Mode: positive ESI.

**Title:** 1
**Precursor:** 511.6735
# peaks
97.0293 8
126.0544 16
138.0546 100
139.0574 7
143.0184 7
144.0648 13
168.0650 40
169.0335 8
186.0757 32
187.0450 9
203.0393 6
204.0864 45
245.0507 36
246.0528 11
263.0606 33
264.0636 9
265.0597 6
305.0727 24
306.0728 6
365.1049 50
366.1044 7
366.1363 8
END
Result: Fragments with one fitting formula: 144.0648 C6H10NO3+, 138.0546 C7H8NO2+. Elutes at 0.2 min.

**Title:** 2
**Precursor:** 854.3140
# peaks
126.0548 10 (C6H8NO2+)
138.0544 17 (C7H8NO2+)
144.0664 3
168.0650 19 (C8H10NO3+)
186.0758 22 (C8H12NO4+)
204.0869 100 (C8H14NO5+)
205.0897 13
366.1397 33 (C14H24NO10+)
367.1434 7
512.1972 19 (C20H34NO14+)
513.2050 4
END
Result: C32H56NO25+; most likely C32H55NO25 as [M+H]+. No structure assigned. Class: Organooxygen compounds. Confidence 0.96. Elutes at 0.3 min.
Chance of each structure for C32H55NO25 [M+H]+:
  5% CC(=O)NC1C(OC2C(O)C(CO)OC(OC3C(CO)OC(O)C(O)C3O)C2O)OC(CO)C(OC2OC(C)C(O)C(O)C2O)C1OC1OC(CO)C(O)C(O)C1O
  5% Glycan LNFP III, CC(=O)NC1C(OC2C(O)C(CO)OC(OC3C(CO)OC(O)C(O)C3O)C2O)OC(CO)C(OC2OC(CO)C(O)C(O)C2O)C1OC1OC(C)C(O)C(O)C1O
  4% CC(=O)NC1C(OC2C(CO)OC(OC3C(CO)OC(O)C(O)C3O)C(O)C2O)OC(CO)C(OC2OC(CO)C(O)C(O)C2O)C1OC1OC(C)C(O)C(O)C1O
  4% Lacto-N-fucopentaose-2, CC(=O)NC1C(OC2C(O)C(CO)OC(OC(C(O)CO)C(O)C(O)C=O)C2O)OC(CO)C(OC2OC(C)C(O)C(O)C2O)C1OC1OC(CO)C(O)C(O)C1O
  82% other

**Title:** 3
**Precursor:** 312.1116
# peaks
81.0337 11 (C5H5O+)
87.0303 13
88.0391 14 (C3H6NO2+)
97.0277 13 (C5H5O2+)
105.0335 52 (C7H5O+)
112.0398 13 (C5H6NO2+)
121.0640 28 (C8H9O+ (C3H13NO6S lost))
127.0387 19 (C6H7O3+ (C5H15NO4S lost))
133.0310 59 (C5H9O2S+ (C6H13NO5 lost))
138.0554 28 (C7H8NO2+ (C4H14O5S lost))
143.0565 17
146.0641 11 (C6H12NOS+ (C5H10O6 lost))
149.0589 100 (C9H9O2+ (C2H13NO5S lost))
150.0586 37 (C5H12NO2S+ (C6H10O5 lost))
161.0681 13
164.0688 15
200.0919 24 (C9H14NO4+ (C2H8O3S lost))
220.0837 14
230.0836 26 (C10H16NO3S+ (CH6O4 lost))
248.0957 30 (C10H18NO4S+ (CH2O2 + H2O lost))
276.0899 57 (C11H18NO5S+ (2 H2O lost))
294.1026 10
END
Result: C11H22NO7S+; most likely C11H21NO7S as [M+H]+. No structure assigned. This scan alone may not settle the call. Confidence 0.74. Elutes at 0.3 min.

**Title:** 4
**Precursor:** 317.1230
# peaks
77.0391 4 (C6H5+)
85.0286 11 (C4H5O2+)
105.0332 60 (C7H5O+)
125.0601 5 (C7H9O2+ (C7H12O6 lost))
139.0746 7 (C8H11O2+ (C6H10O6 lost))
149.0592 100 (C9H9O2+ (C5H12O6 lost))
150.0607 8
157.0855 5 (C8H13O3+ (C6H8O5 lost))
167.0694 9 (C9H11O3+ (C5H10O5 lost))
170.0566 4
178.0620 16 (C10H10O3+•)
179.0363 10
182.0573 23 (C9H10O4+•)
183.0635 7
184.0691 4
185.0763 5
194.0562 24 (C10H10O4+•)
195.0633 4
197.0804 21 (C10H13O4+ (C4H8O4 lost))
209.0791 10
219.0646 8 (C12H11O4+ (C2H10O4 lost))
235.0988 5
END
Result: C14H21O8+; most likely C14H20O8 as [M+H]+. No structure assigned. This scan alone may not settle the call. Confidence 0.77. Elutes at 2.5 min.

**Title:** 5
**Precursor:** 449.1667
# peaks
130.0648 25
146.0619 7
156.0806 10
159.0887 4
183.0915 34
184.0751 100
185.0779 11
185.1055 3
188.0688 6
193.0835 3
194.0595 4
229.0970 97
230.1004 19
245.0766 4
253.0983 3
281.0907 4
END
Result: Fragments with one fitting formula: 156.0806 C11H10N+, 130.0648 C9H8N+. Elutes at 2.8 min.

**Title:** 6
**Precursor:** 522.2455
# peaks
116.0715 12 (C5H10NO2+)
198.0911 11 (C13H12NO+)
210.0924 15
213.1227 60 (C10H17N2O3+)
228.1005 31
239.1047 14 (C14H13N3O+•)
246.1123 43 (C14H16NO3+)
264.1241 100
265.1278 16
277.1304 24 (C15H19NO4+•)
282.1356 23 (C17H18N2O2+•)
295.1439 32 (C18H19N2O2+)
296.1483 11
325.1572 28
337.1052 16
343.1657 90 (C19H23N2O4+ (C6H13NO5 lost))
344.1712 21
371.1595 22 (C20H23N2O5+ (C5H13NO4 lost))
438.2005 38 (C24H28N3O5+ (CH8O4 lost))
468.2142 16 (C25H30N3O6+ (3 H2O lost))
486.2218 68 (C25H32N3O7+ (2 H2O lost))
487.2244 25
END
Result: C25H36N3O9+; most likely C25H35N3O9 as [M+H]+. No structure assigned. Class: Carboxylic acids and derivatives. Confidence 0.91. Elutes at 2.9 min.
Chance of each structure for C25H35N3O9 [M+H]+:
  14% O=C(CNC(Cc1ccccc1)C(=O)N1CCCC1C(=O)N1CCCC1C(=O)O)C(O)C(O)C(O)CO (in silico)
  4% O=C(O)C1CCCN1C(=O)C1CCCN1C(=O)C(Cc1ccccc1)NCC1(O)OC(CO)C(O)C1O (in silico)
  82% other

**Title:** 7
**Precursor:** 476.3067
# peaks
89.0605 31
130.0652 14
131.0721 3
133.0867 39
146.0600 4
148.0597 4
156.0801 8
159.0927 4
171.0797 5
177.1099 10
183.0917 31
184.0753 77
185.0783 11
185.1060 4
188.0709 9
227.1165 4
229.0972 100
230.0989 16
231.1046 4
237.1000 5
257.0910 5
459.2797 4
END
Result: Fragments with one fitting formula: 156.0801 C11H10N+, 130.0652 C9H8N+. Elutes at 3.1 min.

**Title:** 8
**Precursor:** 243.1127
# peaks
91.0547 10 (C7H7+ (C7H8N2O2 lost))
97.0672 4
103.0570 5
104.0623 4
105.0709 5
120.0788 10
124.0619 7
130.9992 5
131.0452 5
132.0822 10
137.0714 5 (C7H9N2O+ (C7H6O lost))
143.0841 5
151.0482 6
152.0580 19 (C7H8N2O2+•)
154.0713 14
157.0139 4
160.1119 100 (C11H14N+ (C3HNO2 lost))
161.1160 9
170.0954 21 (C12H12N+ (C2H3NO2 lost))
187.1230 50 (C12H15N2+ (C2O2 lost))
197.1082 6
215.1163 13
END
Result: Tentative composition C14H15N2O2+. This spectrum alone may not be enough to confirm it. Confidence 0.78. Elutes at 3.1 min.
Chance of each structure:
  34% O=C1NC(=Cc2ccccc2)C(=O)N2CCCC12 as [M+H]+
  3% O=C1NC(C(O)c2ccccc2)C(=O)N2CCCC12 as [M+H-H2O]+
  63% other

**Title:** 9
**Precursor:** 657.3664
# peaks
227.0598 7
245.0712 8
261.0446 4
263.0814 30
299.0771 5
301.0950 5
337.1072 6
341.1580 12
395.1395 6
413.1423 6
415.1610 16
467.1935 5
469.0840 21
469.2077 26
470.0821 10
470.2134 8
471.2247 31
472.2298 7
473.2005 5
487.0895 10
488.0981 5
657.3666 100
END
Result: Tentative composition C28H58NaO15+. This ion alone may not settle the call. Elutes at 3.5 min.

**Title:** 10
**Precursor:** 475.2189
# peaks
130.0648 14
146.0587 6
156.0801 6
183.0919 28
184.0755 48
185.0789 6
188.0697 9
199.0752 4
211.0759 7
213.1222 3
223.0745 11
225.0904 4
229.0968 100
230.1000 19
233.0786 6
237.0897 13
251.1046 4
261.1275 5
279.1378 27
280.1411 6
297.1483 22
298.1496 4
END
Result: Fragments with one fitting formula: 156.0801 C11H10N+, 130.0648 C9H8N+. Candidate ion formulas, none certain: C23H31N4O7+ 0.14. Elutes at 3.8 min.

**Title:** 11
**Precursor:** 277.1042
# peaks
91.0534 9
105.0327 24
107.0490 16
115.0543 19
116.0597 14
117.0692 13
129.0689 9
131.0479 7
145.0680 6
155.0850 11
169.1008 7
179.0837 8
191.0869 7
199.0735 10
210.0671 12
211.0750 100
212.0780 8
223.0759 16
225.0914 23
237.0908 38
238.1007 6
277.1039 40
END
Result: Reads as calcium adduct ion (CaC13H21N2S+). Confidence 0.61. Elutes at 3.9 min.

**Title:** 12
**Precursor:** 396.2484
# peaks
84.0810 97 (C5H10N+)
85.0841 9
109.0646 9 (C7H9O+)
109.1020 39 (C8H13+)
121.0971 10 (C4H13N2O2+)
129.1022 46 (C6H13N2O+)
130.0846 11
145.0988 9
147.1160 10 (C11H15+)
151.0851 22
166.0871 20 (C9H12NO2+)
168.1019 16 (C9H14NO2+)
180.1016 29 (C10H14NO2+)
191.1041 19 (C10H13N3O+•)
204.1381 13 (C13H18NO+ (C7H16N2O4 lost))
222.1481 60 (C13H20NO2+ (C7H14N2O3 lost))
223.1531 18
250.1465 21 (C17H18N2+•)
277.1786 11
360.2275 22 (C20H30N3O3+ (2 H2O lost))
378.2364 12
396.2492 100 (precursor)
END
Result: C20H34N3O5+; most likely C20H33N3O5 as [M+H]+. No structure assigned. Class: Carboxylic acids and derivatives. Confidence 0.83. Elutes at 4.4 min.

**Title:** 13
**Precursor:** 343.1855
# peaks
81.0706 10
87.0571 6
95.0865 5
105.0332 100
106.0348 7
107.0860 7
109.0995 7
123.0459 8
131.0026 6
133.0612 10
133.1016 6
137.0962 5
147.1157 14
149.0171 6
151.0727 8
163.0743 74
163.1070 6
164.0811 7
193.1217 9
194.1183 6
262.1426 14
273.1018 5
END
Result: Fragments with one fitting formula: 164.0811 C8H10N3O+, 163.1070 C6H15N2O3+, 137.0962 C9H13O+, 133.1016 C10H13+, 107.0860 C8H11+. Elutes at 4.4 min.

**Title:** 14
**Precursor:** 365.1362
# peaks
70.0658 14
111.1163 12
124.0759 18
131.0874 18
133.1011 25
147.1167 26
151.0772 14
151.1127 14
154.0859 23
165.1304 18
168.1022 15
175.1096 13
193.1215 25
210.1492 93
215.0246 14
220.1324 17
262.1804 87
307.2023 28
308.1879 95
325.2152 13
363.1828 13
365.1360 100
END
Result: Fragments with one fitting formula: 168.1022 C9H14NO2+, 154.0859 C8H12NO2+, 147.1167 C11H15+, 133.1011 C10H13+, 124.0759 C7H10NO+, 111.1163 C8H15+. Elutes at 4.4 min.

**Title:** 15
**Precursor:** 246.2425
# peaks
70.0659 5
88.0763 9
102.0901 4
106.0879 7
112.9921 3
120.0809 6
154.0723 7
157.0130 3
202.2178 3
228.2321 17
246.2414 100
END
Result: Composition C14H32NO2+; not identified further. This scan alone may not settle the call. Elutes at 4.5 min.

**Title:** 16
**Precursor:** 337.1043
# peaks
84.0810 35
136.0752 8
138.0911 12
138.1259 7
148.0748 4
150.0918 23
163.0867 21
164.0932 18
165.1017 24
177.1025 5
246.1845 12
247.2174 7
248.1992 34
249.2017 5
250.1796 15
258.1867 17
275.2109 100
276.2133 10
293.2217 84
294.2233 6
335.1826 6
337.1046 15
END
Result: Fragments with one fitting formula: 165.1017 C9H13N2O+, 164.0932 C7H10N5+, 150.0918 C9H12NO+, 138.0911 C8H12NO+, 136.0752 C8H10NO+, 84.0810 C5H10N+. Elutes at 4.6 min.

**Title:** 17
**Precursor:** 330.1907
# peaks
83.0869 5
91.0545 6 (C7H7+)
93.0709 5
95.0853 7 (C7H11+)
102.0544 16
105.0341 34 (C7H5O+)
105.0694 8 (C8H9+)
107.0487 5 (C7H7O+)
107.0843 8
109.0629 6
119.0855 5 (C9H11+)
120.0651 9
123.1168 6 (C9H15+)
133.1013 13 (C10H13+ (C6H15NO6 lost))
147.1164 16 (C11H15+ (C5H13NO6 lost))
149.0601 100 (C9H9O2+ (C7H19NO4 lost))
150.0617 5
193.1218 9 (C12H17O2+ (C4H11NO4 lost))
239.1196 6
299.1371 9
300.1458 5
END
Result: Tentatively 2-[2-[2-(2-methoxyethoxy)ethoxy]ethoxy]ethyl benzoate, COCCOCCOCCOCCOC(=O)c1ccccc1 (C16H24O6, [M+NH4]+). Confidence 0.59. Elutes at 4.7 min.
Chance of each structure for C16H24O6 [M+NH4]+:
  59% 2-[2-[2-(2-methoxyethoxy)ethoxy]ethoxy]ethyl benzoate, COCCOCCOCCOCCOC(=O)c1ccccc1
  41% other

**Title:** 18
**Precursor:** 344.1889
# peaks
81.0708 10 (C6H9+)
85.0287 21 (C4H5O2+)
93.0708 9
97.0107 33 (C5H5S+)
105.0342 96 (C7H5O+)
105.0691 13 (C8H9+)
111.0261 44 (C6H7S+)
119.0872 7
123.0813 10
125.0419 9 (C7H9S+)
135.1176 11 (C10H15+)
140.1443 11
163.0750 53 (C10H11O2+ (C7H19NO2S lost))
164.0780 11
175.0259 10
180.1711 9
194.1894 40 (C13H24N+ (C4H6O4S lost))
209.1354 100 (C13H21S+ (C4H9NO4 lost))
210.1383 19
240.1953 41 (C14H26NO2+ (C3H4O2S lost))
298.1876 9
344.1893 50 (precursor)
END
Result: Tentative composition C17H30NO4S+. Confidence 0.52. Elutes at 5.1 min.

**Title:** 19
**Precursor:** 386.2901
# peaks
67.0544 4 (C5H7+)
81.0703 12 (C6H9+)
83.0865 8
85.0289 12 (C4H5O2+)
95.0857 72 (C7H11+)
96.0892 5
97.1017 7 (C7H13+)
109.1013 57 (C8H13+)
110.1046 4
123.1167 17 (C9H15+)
144.1017 20 (C7H14NO2+)
145.0493 5 (C6H9O4+)
165.1633 29 (C12H21+)
166.1660 3
183.1735 31 (C12H23O+)
184.1787 3
189.1633 2
327.2165 5 (C18H31O5+ (C3H9N lost))
386.2898 100 (precursor)
END
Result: C21H40NO5+; most likely C21H39NO5 as [M+H]+. No structure assigned. Confidence 0.85. Elutes at 5.3 min.

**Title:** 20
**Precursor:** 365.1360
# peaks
79.0541 7 (C6H7+)
81.0695 10 (C6H9+)
85.0291 100 (C4H5O2+)
86.0326 6
91.0547 4 (C7H7+)
93.0732 5
95.0850 7 (C7H11+)
103.0394 4 (C4H7O3+)
105.0345 4
109.1009 9 (C8H13+)
119.0858 5 (C9H11+)
121.1000 4
123.0413 4 (C5H8NaO2+)
123.0795 8 (C8H11O+)
133.1001 8 (C10H13+)
135.1173 4
144.1014 23
147.1170 10 (C11H15+)
163.1488 4
189.1631 5
237.1121 5 (C13H17O4+ (C7H5NaO lost))
365.1358 30 (precursor)
END
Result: Tentatively Di(propylene glycol) dibenzoate, CC(COCC(C)OC(=O)c1ccccc1)OC(=O)c1ccccc1 (C20H22O5, [M+Na]+). Class: Benzene and substituted derivatives. This ion alone may not settle the call. Confidence 0.54. Elutes at 5.5 min.

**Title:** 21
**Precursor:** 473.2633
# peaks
97.0623 6
103.0556 5
105.0358 7
116.0706 23 (C5H10NO2+)
120.0808 100 (C8H10N+)
121.0858 8
123.0414 12
125.0938 6
139.0059 7
147.1155 6
149.0591 6 (C9H9O2+)
149.1315 6 (C11H17+)
151.0744 6 (C9H11O2+)
157.0185 5
163.0785 8
175.0274 7
179.1060 6 (C11H15O2+)
193.0816 9 (C6H13N2O5+)
209.0807 8 (C11H13O4+)
280.1024 8
312.1931 8
471.2900 5
END
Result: C26H37N2O6+; most likely C26H36N2O6 as [M+H]+. No structure assigned. This scan alone may not settle the call. Confidence 0.77. Elutes at 5.7 min.

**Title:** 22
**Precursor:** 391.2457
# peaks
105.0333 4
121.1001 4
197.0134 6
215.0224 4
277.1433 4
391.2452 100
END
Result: Composition C21H36NaO5+; not identified further. This ion alone may not settle the call. Elutes at 6.4 min.

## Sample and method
Species: Homo sapiens
Mass spectrometer: maXis
Method: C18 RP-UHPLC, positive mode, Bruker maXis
Material: infant stool
Clinical group: preterm infant
Project: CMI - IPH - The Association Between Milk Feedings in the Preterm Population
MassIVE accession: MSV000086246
